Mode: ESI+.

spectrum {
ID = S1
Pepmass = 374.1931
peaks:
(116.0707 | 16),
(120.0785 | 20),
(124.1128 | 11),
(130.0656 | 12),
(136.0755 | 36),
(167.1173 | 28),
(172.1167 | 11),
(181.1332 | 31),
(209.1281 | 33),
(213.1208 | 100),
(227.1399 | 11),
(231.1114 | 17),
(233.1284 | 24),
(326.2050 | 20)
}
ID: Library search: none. No confident formula. Small ions: 167.1173 C9H15N2O+, 136.0755 C8H10NO+, 116.0707 C5H10NO2+. Possible markers: 136.0755 (tyrosine immonium). Eluted at 6.0 min.

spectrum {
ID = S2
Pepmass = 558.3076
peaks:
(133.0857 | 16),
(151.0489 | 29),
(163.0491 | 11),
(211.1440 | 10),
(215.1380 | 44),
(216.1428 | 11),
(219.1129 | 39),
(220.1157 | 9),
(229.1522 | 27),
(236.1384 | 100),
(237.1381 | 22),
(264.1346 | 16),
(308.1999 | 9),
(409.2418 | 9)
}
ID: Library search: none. No confident formula. Small ions: 133.0857 C6H13O3+. Possible markers: 133.0857 (polyethylene glycol unit). Eluted at 6.1 min.

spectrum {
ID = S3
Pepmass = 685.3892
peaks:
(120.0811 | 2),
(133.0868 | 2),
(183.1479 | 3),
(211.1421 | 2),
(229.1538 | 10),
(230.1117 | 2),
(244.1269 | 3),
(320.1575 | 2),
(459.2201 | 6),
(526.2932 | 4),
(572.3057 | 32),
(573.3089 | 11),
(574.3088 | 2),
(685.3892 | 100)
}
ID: Ion formula probably C33H54N6NaO8+. Another ion of the same compound would help confirm this. Eluted at 6.1 min.
Fragment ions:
120.0811: C8H10N+
183.1479: C10H19N2O+
229.1538: C11H21N2O3+
320.1575: C14H23N3NaO4+
459.2201: C21H32N4NaO6+
526.2932: C23H43N4NaO8+•
685.3892: C33H54N6NaO8+ precursor

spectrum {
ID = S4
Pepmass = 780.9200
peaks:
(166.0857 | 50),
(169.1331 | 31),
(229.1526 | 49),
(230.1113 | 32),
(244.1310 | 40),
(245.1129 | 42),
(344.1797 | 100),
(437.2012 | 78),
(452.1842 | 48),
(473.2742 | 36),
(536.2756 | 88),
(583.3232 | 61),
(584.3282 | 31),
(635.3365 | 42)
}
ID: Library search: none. No confident formula. Small ions: 169.1331 C9H17N2O+, 166.0857 C9H12NO2+. Eluted at 6.3 min.

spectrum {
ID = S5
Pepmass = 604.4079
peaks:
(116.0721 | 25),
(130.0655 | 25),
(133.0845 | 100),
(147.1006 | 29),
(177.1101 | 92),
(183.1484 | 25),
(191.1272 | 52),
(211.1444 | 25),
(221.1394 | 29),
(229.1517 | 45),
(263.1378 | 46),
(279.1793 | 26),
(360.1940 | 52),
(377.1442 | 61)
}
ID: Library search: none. No confident formula. Eluted at 6.3 min.

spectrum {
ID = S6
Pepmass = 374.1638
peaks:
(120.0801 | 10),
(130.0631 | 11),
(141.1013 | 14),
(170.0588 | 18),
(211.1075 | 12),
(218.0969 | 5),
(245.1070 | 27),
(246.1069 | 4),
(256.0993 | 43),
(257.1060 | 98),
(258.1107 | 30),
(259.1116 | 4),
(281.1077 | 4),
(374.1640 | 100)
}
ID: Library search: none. No confident formula. Small ions: 141.1013 C7H13N2O+, 120.0801 C8H10N+. Eluted at 6.3 min.

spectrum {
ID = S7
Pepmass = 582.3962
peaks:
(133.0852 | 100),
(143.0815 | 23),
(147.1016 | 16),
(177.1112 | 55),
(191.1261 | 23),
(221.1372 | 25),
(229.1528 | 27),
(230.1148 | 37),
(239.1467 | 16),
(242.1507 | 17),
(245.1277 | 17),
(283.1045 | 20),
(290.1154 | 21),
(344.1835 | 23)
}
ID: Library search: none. No confident formula. Small ions: 143.0815 C6H11N2O2+, 133.0852 C6H13O3+. Possible markers: 133.0852 (polyethylene glycol unit). Eluted at 6.3 min.

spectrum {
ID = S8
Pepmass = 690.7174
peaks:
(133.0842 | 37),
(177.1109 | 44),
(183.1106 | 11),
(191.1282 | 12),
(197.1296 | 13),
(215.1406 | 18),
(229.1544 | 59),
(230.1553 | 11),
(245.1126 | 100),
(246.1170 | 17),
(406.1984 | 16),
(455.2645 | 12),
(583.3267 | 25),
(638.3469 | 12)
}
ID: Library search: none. No confident formula. Eluted at 6.5 min.

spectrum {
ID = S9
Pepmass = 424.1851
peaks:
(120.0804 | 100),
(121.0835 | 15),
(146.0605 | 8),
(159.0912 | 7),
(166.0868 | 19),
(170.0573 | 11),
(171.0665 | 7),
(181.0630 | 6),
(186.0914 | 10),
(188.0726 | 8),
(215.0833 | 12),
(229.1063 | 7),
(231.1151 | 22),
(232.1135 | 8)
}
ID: Ion formula probably C23H26N3O5+. Eluted at 6.5 min.
Fragment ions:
120.0804: C8H10N+
159.0912: C10H11N2+
170.0573: C8H10O4+•
186.0914: C12H12NO+
229.1063: C11H17O5+ loss of C12H9N3
231.1151: C18H15+ loss of C5H11N3O5

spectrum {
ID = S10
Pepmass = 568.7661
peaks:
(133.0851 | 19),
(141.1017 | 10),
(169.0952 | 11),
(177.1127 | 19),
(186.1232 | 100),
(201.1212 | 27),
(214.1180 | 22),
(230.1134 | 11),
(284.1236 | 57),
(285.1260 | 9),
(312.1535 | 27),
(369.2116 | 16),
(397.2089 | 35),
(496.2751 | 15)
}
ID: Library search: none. No confident formula. Small ions: 141.1017 C7H13N2O+, 133.0851 C6H13O3+. Possible markers: 133.0851 (polyethylene glycol unit). Eluted at 6.6 min.

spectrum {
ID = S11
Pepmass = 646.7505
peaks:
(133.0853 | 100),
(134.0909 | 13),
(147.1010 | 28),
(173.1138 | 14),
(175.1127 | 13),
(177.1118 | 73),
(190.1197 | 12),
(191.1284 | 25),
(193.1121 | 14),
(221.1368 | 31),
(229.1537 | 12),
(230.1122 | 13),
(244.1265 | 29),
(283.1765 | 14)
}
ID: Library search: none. No confident formula. Small ions: 147.1010 C7H15O3+, 133.0853 C6H13O3+. Possible markers: 133.0853 (polyethylene glycol unit). Eluted at 6.7 min.

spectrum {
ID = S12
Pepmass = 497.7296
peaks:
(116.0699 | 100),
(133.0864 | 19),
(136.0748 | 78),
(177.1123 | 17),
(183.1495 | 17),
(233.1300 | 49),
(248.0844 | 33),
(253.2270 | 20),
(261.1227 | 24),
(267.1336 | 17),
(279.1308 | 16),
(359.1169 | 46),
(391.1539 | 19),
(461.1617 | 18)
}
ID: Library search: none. No confident formula. Small ions: 136.0748 C8H10NO+, 116.0699 C5H10NO2+. Possible markers: 136.0748 (tyrosine immonium). Eluted at 6.8 min.

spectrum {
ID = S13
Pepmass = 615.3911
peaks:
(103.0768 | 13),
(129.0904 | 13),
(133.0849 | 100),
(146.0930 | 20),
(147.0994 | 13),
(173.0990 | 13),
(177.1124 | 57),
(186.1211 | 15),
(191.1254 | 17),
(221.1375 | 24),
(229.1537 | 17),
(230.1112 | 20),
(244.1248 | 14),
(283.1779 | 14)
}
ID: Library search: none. No confident formula. Small ions: 129.0904 C7H13O2+. Eluted at 6.8 min.

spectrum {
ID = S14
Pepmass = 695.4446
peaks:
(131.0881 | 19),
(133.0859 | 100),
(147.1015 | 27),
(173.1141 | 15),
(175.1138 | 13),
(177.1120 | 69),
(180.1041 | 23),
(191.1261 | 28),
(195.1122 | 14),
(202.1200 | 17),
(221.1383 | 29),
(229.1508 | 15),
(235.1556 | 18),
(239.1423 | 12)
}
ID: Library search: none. No confident formula. Small ions: 147.1015 C7H15O3+, 133.0859 C6H13O3+. Possible markers: 133.0859 (polyethylene glycol unit). Eluted at 6.9 min.

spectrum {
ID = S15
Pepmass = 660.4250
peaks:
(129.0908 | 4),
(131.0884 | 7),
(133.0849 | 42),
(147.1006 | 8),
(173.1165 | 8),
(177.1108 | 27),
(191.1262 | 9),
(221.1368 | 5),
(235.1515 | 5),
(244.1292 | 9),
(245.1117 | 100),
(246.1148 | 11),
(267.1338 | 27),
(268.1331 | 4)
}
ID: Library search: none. No confident formula. Small ions: 173.1165 C9H17O3+, 147.1006 C7H15O3+. Eluted at 6.9 min.

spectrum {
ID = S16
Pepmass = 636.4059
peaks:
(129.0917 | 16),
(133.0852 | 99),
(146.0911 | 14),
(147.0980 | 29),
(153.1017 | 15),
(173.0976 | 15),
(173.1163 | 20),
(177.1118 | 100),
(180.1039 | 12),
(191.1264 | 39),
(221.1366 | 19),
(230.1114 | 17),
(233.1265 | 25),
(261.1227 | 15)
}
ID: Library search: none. No confident formula. Small ions: 173.1163 C9H17O3+, 153.1017 C8H13N2O+, 133.0852 C6H13O3+. Possible markers: 133.0852 (polyethylene glycol unit). Eluted at 6.9 min.

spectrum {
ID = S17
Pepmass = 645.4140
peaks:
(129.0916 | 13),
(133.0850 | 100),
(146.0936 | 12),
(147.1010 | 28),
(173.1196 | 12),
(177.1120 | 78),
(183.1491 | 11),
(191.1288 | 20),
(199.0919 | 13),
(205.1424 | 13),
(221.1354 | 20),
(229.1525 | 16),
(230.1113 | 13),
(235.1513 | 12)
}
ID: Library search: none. No confident formula. Small ions: 147.1010 C7H15O3+, 133.0850 C6H13O3+. Possible markers: 133.0850 (polyethylene glycol unit). Eluted at 6.9 min.

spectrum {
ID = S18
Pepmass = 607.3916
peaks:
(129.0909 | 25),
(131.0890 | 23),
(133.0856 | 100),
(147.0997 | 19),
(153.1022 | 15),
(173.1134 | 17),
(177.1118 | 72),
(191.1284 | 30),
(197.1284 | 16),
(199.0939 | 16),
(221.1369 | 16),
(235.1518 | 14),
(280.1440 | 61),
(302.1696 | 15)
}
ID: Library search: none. No confident formula. Small ions: 153.1022 C8H13N2O+, 133.0856 C6H13O3+, 129.0909 C7H13O2+. Possible markers: 133.0856 (polyethylene glycol unit). Eluted at 6.9 min.

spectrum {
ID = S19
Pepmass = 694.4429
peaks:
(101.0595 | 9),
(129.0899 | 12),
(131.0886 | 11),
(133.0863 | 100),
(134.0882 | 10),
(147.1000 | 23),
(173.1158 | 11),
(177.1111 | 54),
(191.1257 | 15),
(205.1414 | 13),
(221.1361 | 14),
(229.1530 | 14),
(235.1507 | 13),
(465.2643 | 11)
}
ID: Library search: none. No confident formula. Small ions: 101.0595 C5H9O2+. Eluted at 7.0 min.

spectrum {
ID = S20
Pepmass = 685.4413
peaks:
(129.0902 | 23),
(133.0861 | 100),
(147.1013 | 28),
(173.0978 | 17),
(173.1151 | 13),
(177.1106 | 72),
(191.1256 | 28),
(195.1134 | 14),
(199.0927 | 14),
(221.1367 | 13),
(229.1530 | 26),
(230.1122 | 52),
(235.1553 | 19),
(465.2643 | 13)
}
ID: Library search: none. No confident formula. Small ions: 147.1013 C7H15O3+, 129.0902 C7H13O2+. Eluted at 7.0 min.

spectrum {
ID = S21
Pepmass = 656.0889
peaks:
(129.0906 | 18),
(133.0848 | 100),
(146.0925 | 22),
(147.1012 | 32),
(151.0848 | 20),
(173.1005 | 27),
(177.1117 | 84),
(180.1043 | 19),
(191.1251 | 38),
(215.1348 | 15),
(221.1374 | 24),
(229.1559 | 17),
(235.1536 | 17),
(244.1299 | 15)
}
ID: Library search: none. No confident formula. Small ions: 147.1012 C7H15O3+, 129.0906 C7H13O2+. Eluted at 7.0 min.

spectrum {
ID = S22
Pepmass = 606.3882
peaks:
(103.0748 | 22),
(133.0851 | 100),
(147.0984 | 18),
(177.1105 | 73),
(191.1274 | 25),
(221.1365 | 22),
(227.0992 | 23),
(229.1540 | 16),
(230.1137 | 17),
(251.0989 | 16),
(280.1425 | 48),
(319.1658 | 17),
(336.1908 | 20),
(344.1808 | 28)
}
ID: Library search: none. No confident formula. Small ions: 133.0851 C6H13O3+, 103.0748 C5H11O2+. Possible markers: 133.0851 (polyethylene glycol unit). Eluted at 7.1 min.

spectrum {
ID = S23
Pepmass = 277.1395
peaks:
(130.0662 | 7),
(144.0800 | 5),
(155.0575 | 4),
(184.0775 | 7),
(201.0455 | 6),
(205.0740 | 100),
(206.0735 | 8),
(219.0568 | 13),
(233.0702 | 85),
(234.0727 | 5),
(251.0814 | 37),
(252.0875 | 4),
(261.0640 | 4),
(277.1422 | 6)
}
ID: Ion formula probably C14H22NaO4+. Another ion of the same compound would help confirm this. Some main peaks are unassigned, so the spectrum may be mixed. Eluted at 7.1 min.

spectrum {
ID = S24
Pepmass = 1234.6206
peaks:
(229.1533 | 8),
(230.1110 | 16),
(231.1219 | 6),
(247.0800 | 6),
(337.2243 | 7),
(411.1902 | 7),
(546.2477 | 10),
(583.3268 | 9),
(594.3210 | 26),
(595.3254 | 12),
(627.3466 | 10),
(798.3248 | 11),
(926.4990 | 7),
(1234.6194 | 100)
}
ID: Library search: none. No confident formula. Eluted at 7.2 min.

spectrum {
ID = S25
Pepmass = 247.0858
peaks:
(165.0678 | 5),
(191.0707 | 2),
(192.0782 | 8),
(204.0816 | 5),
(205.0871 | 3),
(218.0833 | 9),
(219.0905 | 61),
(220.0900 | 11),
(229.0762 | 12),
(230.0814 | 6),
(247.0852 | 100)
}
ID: C16H11N2O+; most likely C16H10N2O as [M+H]+. No structure assigned. This scan alone may not settle the call. Eluted at 7.2 min.
Fragment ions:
218.0833: C15H10N2+•
219.0905: C15H11N2+ loss of CO
247.0852: C16H11N2O+ precursor

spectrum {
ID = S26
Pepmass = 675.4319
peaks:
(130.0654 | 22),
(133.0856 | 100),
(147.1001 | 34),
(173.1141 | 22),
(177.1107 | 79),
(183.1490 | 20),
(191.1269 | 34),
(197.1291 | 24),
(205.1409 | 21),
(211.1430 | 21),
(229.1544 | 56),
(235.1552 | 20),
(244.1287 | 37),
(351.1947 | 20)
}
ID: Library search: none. No confident formula. Small ions: 133.0856 C6H13O3+. Possible markers: 133.0856 (polyethylene glycol unit). Eluted at 7.2 min.

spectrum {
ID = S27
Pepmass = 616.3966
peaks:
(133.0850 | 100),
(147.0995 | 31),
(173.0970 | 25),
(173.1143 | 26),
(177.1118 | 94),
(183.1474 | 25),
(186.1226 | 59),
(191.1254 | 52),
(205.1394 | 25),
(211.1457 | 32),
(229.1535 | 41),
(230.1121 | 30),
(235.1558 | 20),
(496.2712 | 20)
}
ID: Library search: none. No confident formula. Small ions: 133.0850 C6H13O3+. Possible markers: 133.0850 (polyethylene glycol unit). Eluted at 7.3 min.

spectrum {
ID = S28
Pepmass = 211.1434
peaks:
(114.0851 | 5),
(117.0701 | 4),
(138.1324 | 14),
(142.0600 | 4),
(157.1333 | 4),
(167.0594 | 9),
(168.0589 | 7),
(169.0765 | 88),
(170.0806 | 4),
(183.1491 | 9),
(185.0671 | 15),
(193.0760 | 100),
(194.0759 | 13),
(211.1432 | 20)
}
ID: Ion formula probably C11H19N2O2+. Some main peaks are unassigned, so the spectrum may be mixed. Eluted at 7.3 min.

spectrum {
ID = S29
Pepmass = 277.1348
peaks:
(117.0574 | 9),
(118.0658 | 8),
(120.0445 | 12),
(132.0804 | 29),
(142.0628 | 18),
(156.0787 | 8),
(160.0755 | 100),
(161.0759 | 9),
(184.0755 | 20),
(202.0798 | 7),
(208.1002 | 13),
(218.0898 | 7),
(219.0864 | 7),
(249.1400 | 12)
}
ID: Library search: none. No confident formula. Losses from the precursor: CO to 249.1400. Small ions: 132.0804 C9H10N+. Eluted at 7.3 min.

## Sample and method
Organism: Cutibacterium acnes
Acquired on: maXis
Strain: KPA171202
Material: culture supernatant XAD16 extract
Treatment: monoculture
Medium: BHI liquid medium
Method: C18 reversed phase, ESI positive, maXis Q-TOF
Setting: anaerobic culture
Dataset: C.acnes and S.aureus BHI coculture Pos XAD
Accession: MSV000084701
